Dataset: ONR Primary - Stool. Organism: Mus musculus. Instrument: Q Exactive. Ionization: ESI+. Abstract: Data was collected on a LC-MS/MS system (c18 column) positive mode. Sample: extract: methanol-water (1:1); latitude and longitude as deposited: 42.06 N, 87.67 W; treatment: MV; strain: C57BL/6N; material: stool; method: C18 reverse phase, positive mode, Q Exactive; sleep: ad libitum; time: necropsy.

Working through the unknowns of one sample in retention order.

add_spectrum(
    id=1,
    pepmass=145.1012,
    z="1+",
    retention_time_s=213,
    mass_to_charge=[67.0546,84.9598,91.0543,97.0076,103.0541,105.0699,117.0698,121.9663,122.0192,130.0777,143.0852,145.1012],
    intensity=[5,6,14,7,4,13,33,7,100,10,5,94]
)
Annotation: The ion is C11H13+.

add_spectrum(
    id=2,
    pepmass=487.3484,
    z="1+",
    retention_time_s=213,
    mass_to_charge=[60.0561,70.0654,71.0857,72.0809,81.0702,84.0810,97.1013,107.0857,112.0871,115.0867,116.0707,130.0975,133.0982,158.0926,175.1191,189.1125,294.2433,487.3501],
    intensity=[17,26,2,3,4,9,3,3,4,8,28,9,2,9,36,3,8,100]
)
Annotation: Candidate ion formulas, none certain: C24H47N4O6+ (94% of fragment height). The first would be C24H46N4O6 as [M+H]+. If C24H47N4O6+: peaks explained: 294.2433 C18H32NO2+, 175.1191 C6H15N4O2+, 158.0926 C6H12N3O2+, 130.0975 C5H12N3O+, 116.0707 C5H10NO2+, 115.0867 C5H11N2O+, 112.0871 C5H10N3+, 107.0857 C8H11+, 97.1013 C7H13+, 84.0810 C5H10N+, 81.0702 C6H9+, 72.0809 C4H10N+, 71.0857 C5H11+, 70.0654 C4H8N+.

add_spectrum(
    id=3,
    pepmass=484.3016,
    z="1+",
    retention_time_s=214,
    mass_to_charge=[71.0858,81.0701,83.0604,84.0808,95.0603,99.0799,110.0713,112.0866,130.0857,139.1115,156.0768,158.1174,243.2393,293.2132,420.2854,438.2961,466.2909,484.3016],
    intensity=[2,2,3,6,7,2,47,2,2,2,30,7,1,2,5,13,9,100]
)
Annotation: C24H42N3O7+; most likely C24H41N3O7 as [M+H]+. No structure assigned. Likely class: Carboxylic acids and derivatives. A better scan would help confirm this. (p = 0.76).
Peaks:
- 83.0604 C4H7N2+
- 84.0808 C5H10N+
- 95.0603 C5H7N2+
- 110.0713 C5H8N3+
- 112.0866 C5H10N3+
- 139.1115 C9H15O+
- 156.0768 C6H10N3O2+
- 158.1174 C8H16NO2+
- 420.2854 C23H38N3O4+ (loss of CH2O2 + H2O)
- 438.2961 C23H40N3O5+ (loss of CH2O2)
- 466.2909 C24H40N3O6+ (loss of H2O)
- 484.3016 precursor

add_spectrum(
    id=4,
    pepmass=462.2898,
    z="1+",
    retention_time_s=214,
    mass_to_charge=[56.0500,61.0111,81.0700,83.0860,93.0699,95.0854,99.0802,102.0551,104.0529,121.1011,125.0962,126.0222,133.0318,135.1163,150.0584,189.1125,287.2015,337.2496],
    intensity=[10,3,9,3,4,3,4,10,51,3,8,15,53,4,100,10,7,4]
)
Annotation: Best ion formula, uncertain: C23H44NO6S+. (p = 0.72).
Peaks:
- 56.0500 C3H6N+
- 81.0700 C6H9+
- 93.0699 C7H9+
- 102.0551 C4H8NO2+
- 104.0529 C4H10NS+
- 125.0962 C8H13O+
- 126.0222 C2H8NO3S+
- 133.0318 C5H9O2S+
- 135.1163 C10H15+
- 150.0584 C5H12NO2S+
- 189.1125 C9H17O4+

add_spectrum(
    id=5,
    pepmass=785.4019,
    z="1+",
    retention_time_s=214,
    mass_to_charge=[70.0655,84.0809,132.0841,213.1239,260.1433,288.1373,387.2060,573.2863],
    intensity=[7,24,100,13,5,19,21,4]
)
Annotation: C38H57N8O8S+; most likely C38H56N8O8S as [M+H]+. No structure assigned. (p = 0.78).
Peaks:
- 70.0655 C4H8N+
- 84.0809 C5H10N+
- 132.0841 C6H14NS+
Possible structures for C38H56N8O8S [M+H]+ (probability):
- CSCCC(C(=O)NC(CCC(N)=O)C(=O)NC(C(=O)NC(Cc1c[nH]c2ccccc12)C(=O)N1CCCC1C(=O)N1CCCC1C(=O)O)C(C)C)N(C)C (in silico) 0.10
- something else 0.90

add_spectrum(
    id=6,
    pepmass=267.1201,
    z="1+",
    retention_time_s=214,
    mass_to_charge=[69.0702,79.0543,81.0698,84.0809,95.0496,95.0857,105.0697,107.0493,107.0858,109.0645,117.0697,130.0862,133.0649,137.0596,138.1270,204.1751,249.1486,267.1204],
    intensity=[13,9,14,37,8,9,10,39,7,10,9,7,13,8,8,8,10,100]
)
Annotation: Low-mass fragments fit 130.0862 C6H12NO2+, 117.0697 C9H9+, 107.0858 C8H11+, 105.0697 C8H9+, 95.0857 C7H11+, 95.0496 C6H7O+, 84.0809 C5H10N+, 81.0698 C6H9+, 79.0543 C6H7+, 69.0702 C5H9+. Often a marker: 84.0809 (lysine or pipecolate immonium); isomers are possible.

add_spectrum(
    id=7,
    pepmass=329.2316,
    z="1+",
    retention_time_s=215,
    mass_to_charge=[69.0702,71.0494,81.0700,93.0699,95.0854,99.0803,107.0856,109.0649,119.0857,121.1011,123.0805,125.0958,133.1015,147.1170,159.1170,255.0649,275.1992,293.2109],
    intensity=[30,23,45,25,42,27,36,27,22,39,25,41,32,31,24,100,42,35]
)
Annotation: Mass differences fit 2 H2O to 293.2109, 3 H2O to 275.1992. Low-mass fragments fit 159.1170 C12H15+, 147.1170 C11H15+, 133.1015 C10H13+, 123.0805 C8H11O+, 121.1011 C9H13+, 119.0857 C9H11+, 109.0649 C7H9O+, 107.0856 C8H11+, 99.0803 C6H11O+, 95.0854 C7H11+, 93.0699 C7H9+, 81.0700 C6H9+, 71.0494 C4H7O+, 69.0702 C5H9+.

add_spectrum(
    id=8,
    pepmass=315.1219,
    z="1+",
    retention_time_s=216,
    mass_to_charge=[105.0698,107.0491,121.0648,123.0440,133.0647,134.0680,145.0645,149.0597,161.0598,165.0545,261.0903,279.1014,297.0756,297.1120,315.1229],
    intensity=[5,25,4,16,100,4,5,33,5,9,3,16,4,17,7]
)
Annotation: [M+H]+ of C18H18O5; a weak lead is 6-Hydroxyenterolactone, O=C1OCC(Cc2cccc(O)c2)C1Cc1cc(O)ccc1O or something close to it. Likely class: Furanoid lignans. (p = 0.52).
Peaks:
- 105.0698 C8H9+
- 107.0491 C7H7O+
- 123.0440 C7H7O2+ (loss of C11H12O3)
- 133.0647 C9H9O+ (loss of C9H10O4)
- 145.0645 C10H9O+ (loss of C8H10O4)
- 149.0597 C9H9O2+ (loss of C9H10O3)
- 161.0598 C10H9O2+ (loss of C8H10O3)
- 165.0545 C9H9O3+ (loss of C9H10O2)
- 279.1014 C18H15O3+ (loss of 2 H2O)
- 297.1120 C18H17O4+ (loss of H2O)
- 315.1229 precursor
Possible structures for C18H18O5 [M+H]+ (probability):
- 5-Hydroxyenterolactone, O=C1OCC(Cc2cccc(O)c2)C1Cc1cc(O)cc(O)c1 0.26
- 4'-Hydroxyenterolactone, O=C1OCC(Cc2ccc(O)c(O)c2)C1Cc1cccc(O)c1 0.10
- 4-Hydroxyenterolactone, O=C1OCC(Cc2cccc(O)c2)C1Cc1ccc(O)c(O)c1 0.08
- 6'-Hydroxyenterolactone, O=C1OCC(Cc2cc(O)ccc2O)C1Cc1cccc(O)c1 0.04
- 6-Hydroxyenterolactone, O=C1OCC(Cc2cccc(O)c2)C1Cc1cc(O)ccc1O 0.04
- something else 0.48

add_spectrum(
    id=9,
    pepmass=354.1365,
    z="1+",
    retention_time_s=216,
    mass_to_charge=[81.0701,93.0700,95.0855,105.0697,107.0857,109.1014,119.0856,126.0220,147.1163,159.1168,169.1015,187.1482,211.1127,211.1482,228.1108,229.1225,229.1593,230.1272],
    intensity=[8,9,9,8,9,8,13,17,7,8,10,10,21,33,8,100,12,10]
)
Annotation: Best ion formula, uncertain: C17H24NO5S+. A better scan would help confirm this. (p = 0.88).
Peaks:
- 81.0701 C6H9+
- 93.0700 C7H9+
- 95.0855 C7H11+
- 105.0697 C8H9+
- 107.0857 C8H11+
- 109.1014 C8H13+
- 119.0856 C9H11+
- 126.0220 C2H8NO3S+
- 147.1163 C11H15+
- 159.1168 C12H15+ (loss of C5H9NO5S)
- 169.1015 C13H13+ (loss of C4H11NO5S)
- 187.1482 C14H19+ (loss of C3H5NO5S)
- 211.1127 C15H15O+ (loss of C2H9NO4S)
- 211.1482 C16H19+ (loss of CH5NO5S)
- 229.1225 C15H17O2+ (loss of C2H7NO3S)
- 229.1593 C16H21O+ (loss of CH3NO4S)

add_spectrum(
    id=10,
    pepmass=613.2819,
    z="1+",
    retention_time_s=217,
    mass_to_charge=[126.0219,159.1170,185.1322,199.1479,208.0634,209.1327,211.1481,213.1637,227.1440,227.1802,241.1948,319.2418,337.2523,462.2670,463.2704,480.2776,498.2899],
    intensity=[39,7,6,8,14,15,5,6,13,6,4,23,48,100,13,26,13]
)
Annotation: The ion is C26H49N2O10S2+. Likely class: Steroids and steroid derivatives. (p = 0.97).
Peaks:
- 126.0219 C2H8NO3S+
- 159.1170 C12H15+
- 185.1322 C14H17+
- 199.1479 C15H19+
- 208.0634 C7H14NO4S+
- 211.1481 C16H19+
- 213.1637 C16H21+
- 227.1440 C16H19O+
- 227.1802 C17H23+
- 241.1948 C18H25+
- 498.2899 C23H48NO6S2+ (loss of C3HNO4)

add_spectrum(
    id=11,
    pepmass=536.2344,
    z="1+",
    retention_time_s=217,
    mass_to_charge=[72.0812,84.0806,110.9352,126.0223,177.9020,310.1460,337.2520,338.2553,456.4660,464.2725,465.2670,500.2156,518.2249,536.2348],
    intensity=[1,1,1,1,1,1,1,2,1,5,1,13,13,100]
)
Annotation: C24H34N5O9+; most likely C24H33N5O9 as [M+H]+. No structure assigned. A better scan would help confirm this. (p = 0.72).
Peaks:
- 72.0812 C4H10N+
- 84.0806 C5H10N+
- 500.2156 C24H30N5O7+ (loss of 2 H2O)
- 518.2249 C24H32N5O8+ (loss of H2O)
- 536.2348 precursor
Possible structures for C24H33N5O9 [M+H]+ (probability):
- Cc1cc2nc3c(=O)[nH]c(=O)nc-3n(CCCCCCC(=O)O)c2cc1NCC(O)C(O)C(O)C(O)CO 0.22
- Cc1cc2nc3c(=O)n(CCCCCCC(=O)O)c(=O)[nH]c3nc2cc1NCC(O)C(O)C(O)C(O)CO 0.11
- something else 0.67

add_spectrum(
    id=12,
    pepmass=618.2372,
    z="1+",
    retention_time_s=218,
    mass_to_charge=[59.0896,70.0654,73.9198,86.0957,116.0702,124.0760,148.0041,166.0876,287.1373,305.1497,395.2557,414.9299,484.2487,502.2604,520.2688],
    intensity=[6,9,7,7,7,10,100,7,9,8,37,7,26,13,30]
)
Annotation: [M+Na]+ of C26H45NO10S2; a weak lead is 3-Sulfocholyltaurine, CC(CCC(=O)NCCS(=O)(=O)O)C1CCC2C3C(O)CC4CC(OS(=O)(=O)O)CCC4(C)C3CC(O)C12C or something close to it. Likely class: Steroids and steroid derivatives. (p = 0.51).
Peaks:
- 70.0654 C4H8N+
- 86.0957 C5H12N+
- 116.0702 C5H10NO2+
- 124.0760 C7H10NO+
- 148.0041 C2H7NNaO3S+
- 502.2604 C22H41NNaO10+ (loss of C4H4S2)
- 520.2688 C26H43NNaO6S+ (loss of H2O4S)
Possible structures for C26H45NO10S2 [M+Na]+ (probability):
- 3-Sulfocholyltaurine, CC(CCC(=O)NCCS(=O)(=O)O)C1CCC2C3C(O)CC4CC(OS(=O)(=O)O)CCC4(C)C3CC(O)C12C 0.13
- CC(CCC(=O)NCCS(=O)(=O)O)C1CCC2C3C(OS(=O)(=O)O)CC4CC(O)CCC4(C)C3CC(O)C12C 0.09
- CC(CCC(=O)NCCS(=O)(=O)O)C1CCC2C3C(OS(=O)(=O)O)C(O)C4CC(O)CCC4(C)C3CCC12C 0.07
- something else 0.71

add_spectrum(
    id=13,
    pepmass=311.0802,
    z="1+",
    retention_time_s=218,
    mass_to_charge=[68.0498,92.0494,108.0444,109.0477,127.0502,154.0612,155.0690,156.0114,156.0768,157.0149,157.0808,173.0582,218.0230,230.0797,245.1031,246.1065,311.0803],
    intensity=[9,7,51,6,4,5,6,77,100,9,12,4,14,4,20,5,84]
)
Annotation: [M+H]+ of C12H14N4O4S, probably Sulfadimethoxine, COc1cc(NS(=O)(=O)c2ccc(N)cc2)nc(OC)n1. Likely class: Benzene and substituted derivatives. (p = 0.79).
Peaks:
- 68.0498 C4H6N+
- 92.0494 C6H6N+
- 108.0444 C6H6NO+
- 154.0612 C6H8N3O2+ (loss of C6H7NO2S)
- 156.0114 C6H6NO2S+ (loss of C6H9N3O2)
- 156.0768 C6H10N3O2+ (loss of C6H5NO2S)
- 218.0230 C6H8N3O4S+ (loss of C6H7N)
- 245.1031 C12H13N4O2+ (loss of H2O2S)
- 311.0803 precursor
Possible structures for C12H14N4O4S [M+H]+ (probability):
- Sulfadimethoxine, COc1cc(NS(=O)(=O)c2ccc(N)cc2)nc(OC)n1 0.79
- sulphamoprine, COc1cc(OC)nc(NS(=O)(=O)c2ccc(N)cc2)n1 0.09
- Sulfadoxine, COc1ncnc(NS(=O)(=O)c2ccc(N)cc2)c1OC 0.05
- something else 0.07

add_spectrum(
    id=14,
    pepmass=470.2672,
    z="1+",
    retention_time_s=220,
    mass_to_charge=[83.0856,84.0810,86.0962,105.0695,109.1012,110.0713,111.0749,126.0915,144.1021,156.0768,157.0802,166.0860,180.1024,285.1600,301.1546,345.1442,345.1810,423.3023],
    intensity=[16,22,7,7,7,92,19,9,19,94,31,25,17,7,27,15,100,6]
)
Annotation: Low-mass fragments fit 156.0768 C6H10N3O2+, 144.1021 C7H14NO2+, 126.0915 C7H12NO+, 110.0713 C5H8N3+, 109.1012 C8H13+, 105.0695 C8H9+, 86.0962 C5H12N+, 84.0810 C5H10N+, 83.0856 C6H11+. Often a marker: 110.0713 (histidine immonium), 84.0810 (lysine or pipecolate immonium); isomers are possible.

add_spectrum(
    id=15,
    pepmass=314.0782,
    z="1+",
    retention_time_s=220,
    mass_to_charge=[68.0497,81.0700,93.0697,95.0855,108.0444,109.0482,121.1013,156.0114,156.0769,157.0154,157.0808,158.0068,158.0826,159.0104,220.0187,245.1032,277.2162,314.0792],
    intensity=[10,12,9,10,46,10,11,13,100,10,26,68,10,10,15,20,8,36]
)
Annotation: Low-mass fragments fit 156.0769 C6H10N3O2+, 121.1013 C9H13+, 108.0444 C6H6NO+, 95.0855 C7H11+, 93.0697 C7H9+, 81.0700 C6H9+, 68.0497 C4H6N+.
